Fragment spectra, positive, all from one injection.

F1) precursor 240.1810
DOMINANT (over 50%): 195.123 [C8H19O5+] | MAJOR (20 to 50%): 89.060 [C4H9O2+], 133.086 | MINOR (5 to 20%): 196.126, 177.112 [C8H17O4+], 151.097 [C6H15O4+ (piece *OCCOCCOCCO)], 107.070 [C4H11O3+ (piece *OCCOCCO)] | TRACE (up to 5%): 194.946, 217.960, 195.098, 134.091, 90.064
Annotation: [M+NH4]+ of C10H22O5, probably 3,6,9,12-Tetraoxatetradecan-1-ol, CCOCCOCCOCCOCCO. Likely class: Organooxygen compounds. Retention time: 0.5 min.
Structure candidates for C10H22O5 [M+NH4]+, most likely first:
- 3,6,9,12-Tetraoxatetradecan-1-ol, CCOCCOCCOCCOCCO 0.73
- none of these 0.27

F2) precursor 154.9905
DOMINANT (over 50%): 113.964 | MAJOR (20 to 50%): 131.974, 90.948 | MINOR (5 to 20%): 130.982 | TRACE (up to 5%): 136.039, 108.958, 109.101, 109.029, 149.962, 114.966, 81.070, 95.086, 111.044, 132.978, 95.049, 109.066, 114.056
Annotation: Likely inorganic or metal-containing ion. Retention time: 0.5 min.

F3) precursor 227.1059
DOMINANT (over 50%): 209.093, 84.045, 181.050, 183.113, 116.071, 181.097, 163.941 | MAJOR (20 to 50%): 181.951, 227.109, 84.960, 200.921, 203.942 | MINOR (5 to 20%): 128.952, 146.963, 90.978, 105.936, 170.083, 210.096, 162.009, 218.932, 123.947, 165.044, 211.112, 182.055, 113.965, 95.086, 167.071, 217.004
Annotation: Composition C15H15O2+; not identified further. Possibly formed in the source. Some main peaks are unassigned, so the spectrum may be mixed. Retention time: 0.6 min.

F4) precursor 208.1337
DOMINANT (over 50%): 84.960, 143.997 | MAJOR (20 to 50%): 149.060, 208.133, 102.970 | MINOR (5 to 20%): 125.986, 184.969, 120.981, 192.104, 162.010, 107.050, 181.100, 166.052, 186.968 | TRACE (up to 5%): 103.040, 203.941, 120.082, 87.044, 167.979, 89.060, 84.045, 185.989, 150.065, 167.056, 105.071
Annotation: Best ion formula, uncertain: C12H18NO2+. Some main peaks are unassigned, so the spectrum may be mixed. Retention time: 0.6 min.

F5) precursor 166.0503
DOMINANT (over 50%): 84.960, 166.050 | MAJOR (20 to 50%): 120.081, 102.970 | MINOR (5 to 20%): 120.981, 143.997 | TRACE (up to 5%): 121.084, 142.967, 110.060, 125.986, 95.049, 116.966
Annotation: Best ion formula, uncertain: C8H8NO3+. A better scan would help confirm this. Some main peaks are unassigned, so the spectrum may be mixed. Retention time: 0.6 min.

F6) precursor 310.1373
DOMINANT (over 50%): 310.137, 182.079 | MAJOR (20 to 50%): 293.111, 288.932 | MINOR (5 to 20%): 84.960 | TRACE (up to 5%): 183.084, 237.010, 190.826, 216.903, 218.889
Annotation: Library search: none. Candidate ion formulas, none certain: C12H21N3NaO5+, score 0.10. Neutral losses: NH3 to 293.111. Retention time: 0.6 min.

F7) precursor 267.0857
DOMINANT (over 50%): 121.029 [C7H5O2+] | MINOR (5 to 20%): 244.886, 216.894, 136.063, 113.025, 161.062, 249.079, 122.033, 220.907, 84.961, 234.904 | TRACE (up to 5%): 189.056, 203.073, 133.066, 163.040, 81.071, 95.086, 261.257, 113.965, 226.776, 83.086, 161.867, 192.913, 235.100, 123.094, 111.046
Annotation: Ion C13H15O6+, likely [M+H]+ of C13H14O6; structure open. Retention time: 0.6 min.

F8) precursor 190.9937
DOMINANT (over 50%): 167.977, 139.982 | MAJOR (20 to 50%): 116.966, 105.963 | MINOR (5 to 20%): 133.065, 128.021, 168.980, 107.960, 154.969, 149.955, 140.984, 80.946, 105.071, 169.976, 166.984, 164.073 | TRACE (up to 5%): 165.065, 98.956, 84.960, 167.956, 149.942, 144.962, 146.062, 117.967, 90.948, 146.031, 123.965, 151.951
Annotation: Likely inorganic or metal-containing ion. Retention time: 0.6 min.

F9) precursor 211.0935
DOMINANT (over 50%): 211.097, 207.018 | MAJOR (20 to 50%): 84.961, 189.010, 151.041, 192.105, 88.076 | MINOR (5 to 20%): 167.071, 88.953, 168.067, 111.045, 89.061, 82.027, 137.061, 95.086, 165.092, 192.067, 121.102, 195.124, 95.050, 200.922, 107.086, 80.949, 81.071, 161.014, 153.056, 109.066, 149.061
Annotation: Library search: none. Formula: undetermined. Small ions: 95.086 C7H11+, 89.061 C4H9O2+, 81.071 C6H9+. Retention time: 0.6 min.

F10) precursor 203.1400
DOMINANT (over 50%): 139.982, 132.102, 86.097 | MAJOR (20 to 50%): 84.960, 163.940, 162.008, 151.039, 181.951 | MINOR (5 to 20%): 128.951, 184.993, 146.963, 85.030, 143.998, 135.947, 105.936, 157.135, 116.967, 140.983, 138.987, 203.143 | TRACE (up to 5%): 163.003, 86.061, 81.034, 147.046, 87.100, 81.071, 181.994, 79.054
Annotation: Ion C9H19N2O3+, likely [M+H]+ of C9H18N2O3; structure open. Some main peaks are unassigned, so the spectrum may be mixed. Retention time: 0.6 min.

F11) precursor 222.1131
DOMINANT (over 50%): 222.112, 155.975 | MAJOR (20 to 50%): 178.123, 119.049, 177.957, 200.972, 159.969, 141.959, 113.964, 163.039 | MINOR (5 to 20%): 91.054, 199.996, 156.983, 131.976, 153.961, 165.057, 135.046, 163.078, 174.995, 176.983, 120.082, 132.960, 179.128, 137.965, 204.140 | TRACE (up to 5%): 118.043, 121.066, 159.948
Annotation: Composition C12H16NO3+; not identified further. Some main peaks are unassigned, so the spectrum may be mixed. Retention time: 0.6 min.

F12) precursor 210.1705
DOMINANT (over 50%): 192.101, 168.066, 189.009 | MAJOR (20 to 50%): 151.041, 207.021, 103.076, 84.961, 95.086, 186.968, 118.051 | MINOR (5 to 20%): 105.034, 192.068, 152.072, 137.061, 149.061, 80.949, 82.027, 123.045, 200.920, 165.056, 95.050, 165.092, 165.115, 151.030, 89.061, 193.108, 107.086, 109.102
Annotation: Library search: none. Formula: undetermined. Retention time: 0.6 min.

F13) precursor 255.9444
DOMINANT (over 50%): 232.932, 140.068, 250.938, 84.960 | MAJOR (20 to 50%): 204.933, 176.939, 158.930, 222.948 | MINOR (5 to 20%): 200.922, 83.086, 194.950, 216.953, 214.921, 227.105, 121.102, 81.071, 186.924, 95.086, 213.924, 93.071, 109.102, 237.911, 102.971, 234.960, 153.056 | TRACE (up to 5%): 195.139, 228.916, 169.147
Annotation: Likely inorganic or metal-containing ion. Retention time: 0.7 min.

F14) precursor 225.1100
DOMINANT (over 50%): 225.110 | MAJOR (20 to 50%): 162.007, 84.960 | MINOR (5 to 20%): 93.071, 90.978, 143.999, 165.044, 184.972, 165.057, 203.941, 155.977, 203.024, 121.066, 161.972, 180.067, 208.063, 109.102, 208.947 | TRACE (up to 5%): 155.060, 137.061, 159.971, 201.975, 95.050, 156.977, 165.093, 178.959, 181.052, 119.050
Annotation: Best ion formula, uncertain: C10H18NaO4+. Retention time: 0.7 min.

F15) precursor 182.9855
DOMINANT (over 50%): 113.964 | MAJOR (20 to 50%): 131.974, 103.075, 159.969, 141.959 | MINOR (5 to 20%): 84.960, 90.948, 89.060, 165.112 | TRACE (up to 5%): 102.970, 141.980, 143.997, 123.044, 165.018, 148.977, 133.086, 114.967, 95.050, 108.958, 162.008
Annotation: Likely inorganic or metal-containing ion. Retention time: 0.7 min.

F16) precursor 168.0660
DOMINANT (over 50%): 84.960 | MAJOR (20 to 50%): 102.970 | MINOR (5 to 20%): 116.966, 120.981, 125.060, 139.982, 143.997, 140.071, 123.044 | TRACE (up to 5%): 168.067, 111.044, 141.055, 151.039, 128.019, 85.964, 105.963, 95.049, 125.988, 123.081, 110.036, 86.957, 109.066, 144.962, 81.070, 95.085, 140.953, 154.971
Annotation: Best ion formula, uncertain: C8H10NO3+. Some main peaks are unassigned, so the spectrum may be mixed. Retention time: 0.7 min.

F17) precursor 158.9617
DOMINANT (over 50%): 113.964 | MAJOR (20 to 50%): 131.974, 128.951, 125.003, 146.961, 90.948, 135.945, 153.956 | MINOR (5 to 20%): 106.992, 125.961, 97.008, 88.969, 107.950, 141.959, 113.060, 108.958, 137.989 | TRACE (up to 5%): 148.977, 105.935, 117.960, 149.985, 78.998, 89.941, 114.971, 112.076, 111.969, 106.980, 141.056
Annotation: Likely inorganic or metal-containing ion. Retention time: 0.7 min.

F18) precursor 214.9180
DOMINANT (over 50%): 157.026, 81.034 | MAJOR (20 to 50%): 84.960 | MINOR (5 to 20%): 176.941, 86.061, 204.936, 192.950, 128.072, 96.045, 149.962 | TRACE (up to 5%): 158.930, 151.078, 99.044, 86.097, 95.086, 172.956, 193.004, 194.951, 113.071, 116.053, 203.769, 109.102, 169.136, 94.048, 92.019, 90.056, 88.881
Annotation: Likely inorganic or metal-containing ion. Retention time: 0.7 min.

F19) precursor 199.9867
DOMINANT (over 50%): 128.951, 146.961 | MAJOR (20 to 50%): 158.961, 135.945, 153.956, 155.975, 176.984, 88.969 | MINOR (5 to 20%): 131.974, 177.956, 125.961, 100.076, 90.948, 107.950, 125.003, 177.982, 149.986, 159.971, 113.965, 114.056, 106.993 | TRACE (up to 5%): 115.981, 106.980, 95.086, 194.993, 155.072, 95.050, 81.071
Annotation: Likely inorganic or metal-containing ion. Retention time: 0.7 min.

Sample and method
Species: Zea mays
Instrument: Q-Exactive
Preparation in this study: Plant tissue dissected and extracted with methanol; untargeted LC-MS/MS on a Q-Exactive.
Material: corn plant tissue
Extract: methanol
Treatment: untreated control
Study: Corn-Bacillus Interaction V
Repository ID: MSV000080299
